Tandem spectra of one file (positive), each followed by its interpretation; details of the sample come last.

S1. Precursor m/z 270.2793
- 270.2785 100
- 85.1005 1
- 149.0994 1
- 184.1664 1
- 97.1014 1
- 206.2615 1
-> Ion formula C17H36NO+; adduct and structure open. Retention time: 458 s.

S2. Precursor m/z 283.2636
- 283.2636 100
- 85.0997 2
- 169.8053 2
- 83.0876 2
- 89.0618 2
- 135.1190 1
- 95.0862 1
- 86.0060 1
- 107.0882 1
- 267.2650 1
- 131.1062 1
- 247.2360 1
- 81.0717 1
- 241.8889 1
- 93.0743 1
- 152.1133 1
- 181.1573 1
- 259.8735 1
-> Best ion formula, uncertain: C18H35O2+. Retention time: 449 s.

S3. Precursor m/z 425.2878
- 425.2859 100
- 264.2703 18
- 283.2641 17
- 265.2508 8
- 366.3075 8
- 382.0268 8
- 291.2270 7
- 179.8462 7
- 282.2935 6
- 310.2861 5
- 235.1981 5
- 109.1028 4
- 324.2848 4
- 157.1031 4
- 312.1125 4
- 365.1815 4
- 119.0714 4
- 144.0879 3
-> Best ion formula, uncertain: C22H42NaO6+. A better scan would help confirm this. Retention time: 452 s.

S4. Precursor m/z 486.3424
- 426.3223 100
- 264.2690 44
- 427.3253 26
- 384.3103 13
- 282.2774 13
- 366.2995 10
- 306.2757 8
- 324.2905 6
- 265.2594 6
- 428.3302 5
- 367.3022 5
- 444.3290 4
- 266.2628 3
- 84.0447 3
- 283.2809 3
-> [M+H]+ of C26H47NO7; a weak lead is [(2S,3S,4R)-2-acetamido-3,4-diacetyloxyoctadecyl] acetate, CCCCCCCCCCCCCCC(OC(C)=O)C(OC(C)=O)C(COC(C)=O)NC(C)=O or something close to it. Likely class: Carboxylic acids and derivatives. Retention time: 452 s.
Peaks:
264.2690 C18H34N+
282.2774 C18H36NO+
324.2905 C20H38NO2+
366.2995 C22H40NO3+
384.3103 C22H42NO4+
426.3223 C24H44NO5+ loss of C2H4O2
Ranked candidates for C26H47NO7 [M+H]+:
59% [(2S,3S,4R)-2-acetamido-3,4-diacetyloxyoctadecyl] acetate, CCCCCCCCCCCCCCC(OC(C)=O)C(OC(C)=O)C(COC(C)=O)NC(C)=O
5% CC(=O)NC(COC(C)=O)C(OC(C)=O)C(CCCCCCCCCCCC(C)C)OC(C)=O (in silico)
36% not listed

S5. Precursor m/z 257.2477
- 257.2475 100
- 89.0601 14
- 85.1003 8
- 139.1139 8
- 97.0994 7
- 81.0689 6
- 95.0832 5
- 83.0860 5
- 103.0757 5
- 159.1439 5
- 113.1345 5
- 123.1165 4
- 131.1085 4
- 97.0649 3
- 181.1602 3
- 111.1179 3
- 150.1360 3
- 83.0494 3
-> Ion formula C16H33O2+; adduct and structure open. Retention time: 457 s.

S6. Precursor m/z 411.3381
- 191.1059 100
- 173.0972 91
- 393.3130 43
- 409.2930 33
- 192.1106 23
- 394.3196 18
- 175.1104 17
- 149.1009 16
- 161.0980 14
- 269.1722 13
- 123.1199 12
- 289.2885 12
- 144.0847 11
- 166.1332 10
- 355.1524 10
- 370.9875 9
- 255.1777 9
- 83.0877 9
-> Low-mass fragments fit 166.1332 C9H16N3+. Retention time: 461 s.

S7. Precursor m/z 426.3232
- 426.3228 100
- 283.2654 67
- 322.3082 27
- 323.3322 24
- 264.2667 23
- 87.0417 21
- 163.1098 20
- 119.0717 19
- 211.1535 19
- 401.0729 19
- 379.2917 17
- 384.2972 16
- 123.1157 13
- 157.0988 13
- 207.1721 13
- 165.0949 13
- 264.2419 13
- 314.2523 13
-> Best ion formula, uncertain: C24H44NO5+. A better scan would help confirm this. Retention time: 452 s.

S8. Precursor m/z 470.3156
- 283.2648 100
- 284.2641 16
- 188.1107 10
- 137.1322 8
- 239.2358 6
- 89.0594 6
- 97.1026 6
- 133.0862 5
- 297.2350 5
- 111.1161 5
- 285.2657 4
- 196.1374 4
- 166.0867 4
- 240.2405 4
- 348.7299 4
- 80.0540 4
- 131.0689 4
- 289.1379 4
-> Low-mass fragments fit 137.1322 C10H17+, 89.0594 C4H9O2+. Retention time: 443 s.

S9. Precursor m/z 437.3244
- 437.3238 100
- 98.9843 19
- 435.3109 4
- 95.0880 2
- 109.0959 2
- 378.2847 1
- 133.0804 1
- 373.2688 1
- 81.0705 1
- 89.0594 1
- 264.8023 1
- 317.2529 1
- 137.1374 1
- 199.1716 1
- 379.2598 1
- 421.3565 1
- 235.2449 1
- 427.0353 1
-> Best ion formula, uncertain: C24H46NaO5+. This ion alone may not settle the call. Retention time: 463 s.
Peaks:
81.0705 C6H9+
437.3238 precursor

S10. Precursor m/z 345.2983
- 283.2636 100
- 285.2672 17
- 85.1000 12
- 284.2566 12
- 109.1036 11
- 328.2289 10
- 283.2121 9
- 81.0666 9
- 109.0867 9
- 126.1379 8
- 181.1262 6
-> Best ion formula, uncertain: C20H41O4+. Retention time: 460 s.
Peaks:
85.1000 C6H13+
283.2636 C18H35O2+ loss of C2H6O2
Ranked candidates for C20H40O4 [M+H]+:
46% 2-(2-hydroxyethoxy)ethyl hexadecanoate, CCCCCCCCCCCCCCCC(=O)OCCOCCO
54% not listed

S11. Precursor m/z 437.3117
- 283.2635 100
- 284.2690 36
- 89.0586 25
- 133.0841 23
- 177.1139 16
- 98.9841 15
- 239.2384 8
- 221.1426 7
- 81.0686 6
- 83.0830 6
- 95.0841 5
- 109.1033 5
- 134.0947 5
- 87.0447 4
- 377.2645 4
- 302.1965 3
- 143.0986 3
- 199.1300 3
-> Best ion formula, uncertain: C22H45O8+. A better scan would help confirm this. Retention time: 443 s.
Peaks:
87.0447 C4H7O2+
89.0586 C4H9O2+
283.2635 C18H35O2+

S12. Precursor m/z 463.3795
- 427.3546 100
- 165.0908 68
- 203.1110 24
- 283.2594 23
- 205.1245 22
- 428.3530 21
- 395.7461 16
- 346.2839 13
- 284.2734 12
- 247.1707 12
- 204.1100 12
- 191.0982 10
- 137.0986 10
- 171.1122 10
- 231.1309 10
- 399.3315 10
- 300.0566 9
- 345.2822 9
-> Best ion formula, uncertain: C29H51O4+. Retention time: 447 s.
Peaks:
165.0908 C10H13O2+
346.2839 C23H38O2+•
427.3546 C29H47O2+ loss of 2 H2O

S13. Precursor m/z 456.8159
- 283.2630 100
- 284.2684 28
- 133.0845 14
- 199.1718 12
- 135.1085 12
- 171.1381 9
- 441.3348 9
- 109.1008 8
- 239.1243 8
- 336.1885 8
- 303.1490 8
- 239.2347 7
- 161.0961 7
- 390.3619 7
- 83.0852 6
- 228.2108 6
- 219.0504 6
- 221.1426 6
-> Low-mass fragments fit 171.1381 C10H19O2+, 109.1008 C8H13+, 83.0852 C6H11+. Retention time: 444 s.

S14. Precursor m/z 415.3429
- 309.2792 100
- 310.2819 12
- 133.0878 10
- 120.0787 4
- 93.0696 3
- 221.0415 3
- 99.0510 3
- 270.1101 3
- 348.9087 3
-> [M+H]+ of C24H46O5; a weak lead is 2-[2-(2-hydroxyethoxy)ethoxy]ethyl (Z)-octadec-9-enoate, CCCCCCCCC=CCCCCCCCC(=O)OCCOCCOCCO or something close to it. Likely class: Fatty Acyls. A better scan would help confirm this. Retention time: 464 s.
Peaks:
309.2792 C20H37O2+
Ranked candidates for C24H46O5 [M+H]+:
55% 2-[2-(2-hydroxyethoxy)ethoxy]ethyl (Z)-octadec-9-enoate, CCCCCCCCC=CCCCCCCCC(=O)OCCOCCOCCO
45% not listed

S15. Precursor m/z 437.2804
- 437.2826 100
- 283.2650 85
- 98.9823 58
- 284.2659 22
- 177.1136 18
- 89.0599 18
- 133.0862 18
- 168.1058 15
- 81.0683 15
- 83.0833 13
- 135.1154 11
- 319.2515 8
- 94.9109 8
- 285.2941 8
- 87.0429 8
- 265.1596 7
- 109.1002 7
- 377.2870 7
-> Low-mass fragments fit 109.1002 C8H13+, 89.0599 C4H9O2+, 87.0429 C4H7O2+. Retention time: 445 s.

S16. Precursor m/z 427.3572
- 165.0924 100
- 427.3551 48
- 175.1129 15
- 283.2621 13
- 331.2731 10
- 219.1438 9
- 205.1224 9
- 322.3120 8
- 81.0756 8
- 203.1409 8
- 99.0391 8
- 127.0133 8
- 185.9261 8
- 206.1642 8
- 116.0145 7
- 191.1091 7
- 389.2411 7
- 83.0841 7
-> Best ion formula, uncertain: C29H47O2+. Retention time: 447 s.

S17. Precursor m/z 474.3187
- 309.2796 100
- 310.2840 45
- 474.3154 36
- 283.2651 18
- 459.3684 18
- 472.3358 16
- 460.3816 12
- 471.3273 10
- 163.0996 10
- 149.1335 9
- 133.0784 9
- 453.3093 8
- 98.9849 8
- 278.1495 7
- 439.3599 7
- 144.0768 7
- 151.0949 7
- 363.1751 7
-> Best ion formula, uncertain: C26H45NNaO5+. This ion alone may not settle the call. Retention time: 461 s.

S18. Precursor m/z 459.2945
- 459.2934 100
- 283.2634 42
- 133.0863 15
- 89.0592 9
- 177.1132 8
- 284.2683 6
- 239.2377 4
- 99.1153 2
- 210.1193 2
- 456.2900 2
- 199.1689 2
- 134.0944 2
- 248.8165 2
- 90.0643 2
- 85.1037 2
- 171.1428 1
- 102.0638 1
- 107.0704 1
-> Best ion formula, uncertain: C24H43O8+. A better scan would help confirm this. Retention time: 443 s.
Peaks:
89.0592 C4H9O2+
199.1689 C12H23O2+
239.2377 C16H31O+
283.2634 C18H35O2+
459.2934 precursor

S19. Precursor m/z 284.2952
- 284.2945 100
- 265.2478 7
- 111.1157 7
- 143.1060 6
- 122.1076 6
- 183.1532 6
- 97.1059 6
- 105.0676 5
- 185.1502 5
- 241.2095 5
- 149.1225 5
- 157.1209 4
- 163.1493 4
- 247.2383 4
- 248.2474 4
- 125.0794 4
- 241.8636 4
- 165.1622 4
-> Best ion formula, uncertain: C18H38NO+. Retention time: 460 s.

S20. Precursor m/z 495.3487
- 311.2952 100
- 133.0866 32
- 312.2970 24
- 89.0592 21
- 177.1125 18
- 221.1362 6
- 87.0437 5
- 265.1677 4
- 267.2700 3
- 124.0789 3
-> Best ion formula, uncertain: C32H47O4+. A better scan would help confirm this. Retention time: 474 s.
Peaks:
87.0437 C4H7O2+
311.2952 C20H39O2+

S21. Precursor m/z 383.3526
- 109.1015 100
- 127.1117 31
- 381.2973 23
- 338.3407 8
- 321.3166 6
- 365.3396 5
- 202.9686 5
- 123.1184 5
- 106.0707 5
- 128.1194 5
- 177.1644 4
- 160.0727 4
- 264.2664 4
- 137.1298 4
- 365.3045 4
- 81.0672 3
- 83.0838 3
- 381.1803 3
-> C24H47O3+; most likely C24H46O3 as [M+H]+. No structure assigned. Retention time: 468 s.
Peaks:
109.1015 C8H13+
127.1117 C8H15O+
177.1644 C13H21+
365.3396 C24H45O2+ loss of H2O

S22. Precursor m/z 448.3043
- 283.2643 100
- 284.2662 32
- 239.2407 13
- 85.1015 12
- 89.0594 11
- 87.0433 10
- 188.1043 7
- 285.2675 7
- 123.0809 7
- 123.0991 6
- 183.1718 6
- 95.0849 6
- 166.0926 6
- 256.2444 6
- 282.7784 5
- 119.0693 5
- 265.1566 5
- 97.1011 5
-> Ion formula C26H42NO5+; adduct and structure open. A better scan would help confirm this. Retention time: 444 s.
Peaks:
85.1015 C6H13+
87.0433 C4H7O2+
95.0849 C7H11+
97.1011 C7H13+
119.0693 C5H11O3+
123.0809 C8H11O+
283.2643 C18H35O2+

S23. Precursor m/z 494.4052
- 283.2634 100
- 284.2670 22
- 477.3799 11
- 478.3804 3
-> Ion formula C26H56NO7+; adduct and structure open. Some main peaks are unassigned, so the spectrum may be mixed. Retention time: 455 s.

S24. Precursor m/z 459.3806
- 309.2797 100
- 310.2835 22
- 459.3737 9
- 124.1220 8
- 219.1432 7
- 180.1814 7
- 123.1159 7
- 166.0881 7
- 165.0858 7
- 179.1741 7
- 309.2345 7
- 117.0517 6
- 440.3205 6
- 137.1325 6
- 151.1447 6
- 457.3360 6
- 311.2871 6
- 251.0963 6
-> Best ion formula, uncertain: C30H51O3+. A better scan would help confirm this. Retention time: 464 s.
Peaks:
123.1159 C9H15+
137.1325 C10H17+
309.2797 C20H37O2+
Ranked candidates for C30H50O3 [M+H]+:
25% Dihydroniloticin, CC(CC(O)C1OC1(C)C)C1CCC2(C)C3=CCC4C(C)(C)C(O)CCC4(C)C3CCC12C
6% Lucidumol B, CC(CCC(O)C(C)(C)O)C1CCC2(C)C3=CCC4C(C)(CCC(O)C4(C)C)C3=CCC12C
3% CC1C(=O)CCC2C1(C)CCC1C2(C)CC(O)C2(C)C3CC(C)(C)CCC3(C)C(O)CC12C
66% not listed

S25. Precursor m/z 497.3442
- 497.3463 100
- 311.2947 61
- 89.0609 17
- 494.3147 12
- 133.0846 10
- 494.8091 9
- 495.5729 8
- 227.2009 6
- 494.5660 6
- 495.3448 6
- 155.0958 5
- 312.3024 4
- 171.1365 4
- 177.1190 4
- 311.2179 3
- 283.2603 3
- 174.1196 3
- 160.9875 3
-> Best ion formula, uncertain: C28H49O7+. A better scan would help confirm this. Retention time: 471 s.
Peaks:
227.2009 C14H27O2+
311.2947 C20H39O2+
497.3463 precursor

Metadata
Source: Homo sapiens
MS platform: maXis impact HD
Preparation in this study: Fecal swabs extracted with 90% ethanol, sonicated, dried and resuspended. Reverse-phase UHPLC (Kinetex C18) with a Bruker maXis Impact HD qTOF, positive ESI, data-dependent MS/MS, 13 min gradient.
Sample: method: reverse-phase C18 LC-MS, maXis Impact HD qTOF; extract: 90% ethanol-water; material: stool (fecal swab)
Dataset: American Gut Phase 1 - Metabolomics
